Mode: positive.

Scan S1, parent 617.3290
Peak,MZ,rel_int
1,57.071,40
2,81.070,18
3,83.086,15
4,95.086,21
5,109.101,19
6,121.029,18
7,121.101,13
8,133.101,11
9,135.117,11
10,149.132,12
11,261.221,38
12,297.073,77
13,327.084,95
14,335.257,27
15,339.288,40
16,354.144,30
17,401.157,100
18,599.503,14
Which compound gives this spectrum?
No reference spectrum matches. Formula candidates: C27H54O13P+ (score 0.73, explains 96%); C32H50NaO10+ (score 0.18, explains 96%). The first would be C27H53O13P as [M+H]+. Under C27H54O13P+: fragment formulas: 401.157 C15H30O10P+, 339.288 C21H39O3+, 335.257 C21H35O3+, 327.084 C11H20O9P+, 297.073 C10H18O8P+, 261.221 C18H29O+, 149.132 C11H17+, 135.117 C10H15+, 133.101 C10H13+, 121.101 C9H13+, 121.029 C7H5O2+, 109.101 C8H13+, 95.086 C7H11+, 83.086 C6H11+, 81.070 C6H9+, 57.071 C4H9+. It comes off at 7.8 min.

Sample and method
Species: Vaccinium angustifolium
MS platform: Orbitrap Fusion
Study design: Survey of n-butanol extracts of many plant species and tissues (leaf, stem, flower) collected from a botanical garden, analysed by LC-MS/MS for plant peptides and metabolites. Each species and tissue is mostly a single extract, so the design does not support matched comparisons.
Material: stem
Setting: botanical garden, adult live plants
Data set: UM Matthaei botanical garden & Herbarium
Keywords: Plant peptides
